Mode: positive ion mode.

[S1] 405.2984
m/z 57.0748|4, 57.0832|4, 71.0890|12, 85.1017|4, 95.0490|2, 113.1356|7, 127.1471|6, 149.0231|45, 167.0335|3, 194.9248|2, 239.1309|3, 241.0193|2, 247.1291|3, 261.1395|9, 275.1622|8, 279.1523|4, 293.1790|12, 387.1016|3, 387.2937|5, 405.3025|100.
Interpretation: Likely formula C25H40O4 ([M+H]+, ion C25H41O4+). It comes off at 4.3 min.

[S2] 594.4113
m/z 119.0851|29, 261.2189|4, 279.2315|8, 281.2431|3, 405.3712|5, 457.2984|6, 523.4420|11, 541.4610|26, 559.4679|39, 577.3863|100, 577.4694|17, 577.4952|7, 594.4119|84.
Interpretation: Precursor loses NH3 to 577.3863. By mass alone: 119.0851 C9H11+. It comes off at 4.3 min.

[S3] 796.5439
m/z 184.0730|4, 613.4754|9, 737.4681|16 (C39H71NaO9P+ (loss of C3H9N)), 778.5352|15 (C42H78NNaO8P+ (loss of H2O)), 796.5427|100 (precursor).
Interpretation: Probably PC 34:2;O, C42H80NO9P, as [M+Na]+. Another ion of the same compound would help confirm this. Confidence 0.74. It comes off at 4.3 min.

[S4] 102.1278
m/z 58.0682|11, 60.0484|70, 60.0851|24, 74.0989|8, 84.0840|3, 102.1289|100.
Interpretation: Best ion formula, uncertain: C6H16N+. May be an in-source fragment. Much of the strong signal is not assigned to this ion. It comes off at 4.3 min.

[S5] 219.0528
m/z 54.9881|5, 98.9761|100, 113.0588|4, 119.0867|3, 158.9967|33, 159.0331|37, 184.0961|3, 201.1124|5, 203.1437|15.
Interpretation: Reads as metal adduct ion. Confidence 0.60. It comes off at 4.3 min.

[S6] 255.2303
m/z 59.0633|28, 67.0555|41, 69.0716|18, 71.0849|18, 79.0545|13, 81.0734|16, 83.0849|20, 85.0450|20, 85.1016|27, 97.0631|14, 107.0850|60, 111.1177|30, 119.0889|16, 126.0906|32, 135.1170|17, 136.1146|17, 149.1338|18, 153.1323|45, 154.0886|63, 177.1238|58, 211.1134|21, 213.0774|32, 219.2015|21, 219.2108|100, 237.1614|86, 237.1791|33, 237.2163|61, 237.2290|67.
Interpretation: Precursor loses 2 H2O to 219.2108. By mass alone: 85.1016 C6H13+, 83.0849 C6H11+, 71.0849 C5H11+. It comes off at 4.3 min.

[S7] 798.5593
m/z 184.0736|20 (C5H15NO4P+), 780.5520|100 (C44H79NO8P+ (loss of H2O)), 798.5590|76 (precursor).
Interpretation: Likely formula C44H80NO9P ([M+H]+, ion C44H81NO9P+). Confidence 0.83. It comes off at 4.3 min.

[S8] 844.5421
m/z 184.0732|1, 661.4767|12, 785.4705|19 (C43H71NaO9P+ (loss of C3H9N)), 826.5887|1, 844.5433|100 (precursor).
Interpretation: Probably PC 38:6;O, C46H80NO9P, as [M+Na]+. Confidence 0.79. It comes off at 4.4 min.

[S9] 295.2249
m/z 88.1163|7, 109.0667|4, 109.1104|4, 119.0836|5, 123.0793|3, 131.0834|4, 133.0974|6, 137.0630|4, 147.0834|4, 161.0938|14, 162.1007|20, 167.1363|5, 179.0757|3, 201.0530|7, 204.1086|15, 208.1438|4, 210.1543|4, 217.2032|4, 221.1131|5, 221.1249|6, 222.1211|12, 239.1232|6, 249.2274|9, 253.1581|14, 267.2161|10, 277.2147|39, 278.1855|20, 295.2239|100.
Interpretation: Precursor loses H2O to 277.2147. It comes off at 4.4 min.

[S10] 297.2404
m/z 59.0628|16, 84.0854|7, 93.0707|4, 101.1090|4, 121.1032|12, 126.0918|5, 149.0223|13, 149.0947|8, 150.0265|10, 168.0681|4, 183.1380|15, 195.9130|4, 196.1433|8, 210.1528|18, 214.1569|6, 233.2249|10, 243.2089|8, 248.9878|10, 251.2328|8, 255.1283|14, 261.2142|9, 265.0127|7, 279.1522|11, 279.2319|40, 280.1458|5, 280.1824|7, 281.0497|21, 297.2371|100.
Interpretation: Precursor loses H2O to 279.2319, 3 H2O to 243.2089, CH2O2 + H2O to 233.2249. By mass alone: 93.0707 C7H9+. It comes off at 4.4 min.

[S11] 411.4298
m/z 59.0636|12, 74.0987|32, 83.0849|6 (C6H11+), 88.1133|93 (C5H14N+), 107.0892|4, 109.0997|6, 132.1360|6, 150.0273|10, 151.0320|4, 263.2304|4, 275.2744|9, 293.2816|5, 310.1789|5, 311.2996|19, 324.2251|6, 324.3223|17, 324.3382|6, 351.2348|6, 351.3429|8, 353.3251|7, 375.3669|7, 379.3640|8, 393.2488|8, 393.3640|5, 394.2741|4, 394.2996|4, 394.3685|5, 411.4310|100 (precursor).
Interpretation: Best ion formula, uncertain: C26H55N2O+. Confidence 0.59. It comes off at 4.4 min.
Candidates for C26H55N2O [M]+, with the chance of each: diethyl-methyl-[3-(octadecanoylamino)propyl]azanium, CCCCCCCCCCCCCCCCCC(=O)NCCC[N+](C)(CC)CC, p=0.15; not listed, p=0.85

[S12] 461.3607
m/z 59.0637|3, 149.0574|11, 149.0945|6, 177.0533|27, 179.0694|12 (C10H11O3+), 189.1275|5 (C13H17O+), 217.1242|6, 219.1017|6 (C13H15O3+), 360.3236|13, 367.1967|6, 378.1730|3, 401.2535|5, 401.3466|4, 401.3698|9, 416.2053|4, 419.3495|84 (C27H47O3+ (loss of C2H2O)), 425.3439|17 (C29H45O2+ (loss of 2 H2O)), 426.3490|9, 426.3873|5, 429.3710|12, 431.2617|6, 443.3537|100 (C29H47O3+ (loss of H2O)), 444.3109|5, 444.3557|3.
Interpretation: Likely formula C29H48O4 ([M+H]+, ion C29H49O4+). Confidence 0.81. It comes off at 4.4 min.
Candidates for C29H48O4 [M+H]+, with the chance of each: Cc1c(O)c(C)c(C(=O)O)c2c1CCC(C)(CCCC(C)CCCC(C)CCCC(C)C)O2, p=0.06; Cc1c(C)c2c(c(C(=O)O)c1O)CCC(C)(CCCC(C)CCCC(C)CCCC(C)C)O2, p=0.05; not listed, p=0.89

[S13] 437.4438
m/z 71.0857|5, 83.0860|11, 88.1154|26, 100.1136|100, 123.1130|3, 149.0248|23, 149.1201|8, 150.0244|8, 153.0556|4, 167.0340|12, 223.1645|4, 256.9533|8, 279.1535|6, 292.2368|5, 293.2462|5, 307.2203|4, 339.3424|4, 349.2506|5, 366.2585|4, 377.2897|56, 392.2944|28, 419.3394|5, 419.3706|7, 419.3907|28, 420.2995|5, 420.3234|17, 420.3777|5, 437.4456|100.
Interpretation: Best ion formula, uncertain: C28H57N2O+. A better scan would help confirm this. It comes off at 4.5 min.

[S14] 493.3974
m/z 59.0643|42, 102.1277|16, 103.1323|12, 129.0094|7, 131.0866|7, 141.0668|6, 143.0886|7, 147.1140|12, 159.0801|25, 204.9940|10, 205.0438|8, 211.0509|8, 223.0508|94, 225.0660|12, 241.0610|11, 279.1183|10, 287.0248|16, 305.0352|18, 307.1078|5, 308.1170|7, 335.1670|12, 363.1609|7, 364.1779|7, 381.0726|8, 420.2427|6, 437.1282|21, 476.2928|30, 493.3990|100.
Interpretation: By mass alone: 131.0866 C10H11+, 102.1277 C6H16N+. It comes off at 4.5 min.

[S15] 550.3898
m/z 132.1379|2, 133.0988|2, 165.0908|52 (C10H13O2+), 179.1102|2, 198.1412|2, 429.3012|2, 429.3721|26 (C29H49O2+ (loss of C3H7NO2S)), 514.4367|2, 515.4399|6, 550.3965|100 (precursor).
Interpretation: Best ion formula, uncertain: C32H56NO4S+. Confidence 0.58. It comes off at 4.5 min.

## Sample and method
Run details: run type: pooled QC
Study: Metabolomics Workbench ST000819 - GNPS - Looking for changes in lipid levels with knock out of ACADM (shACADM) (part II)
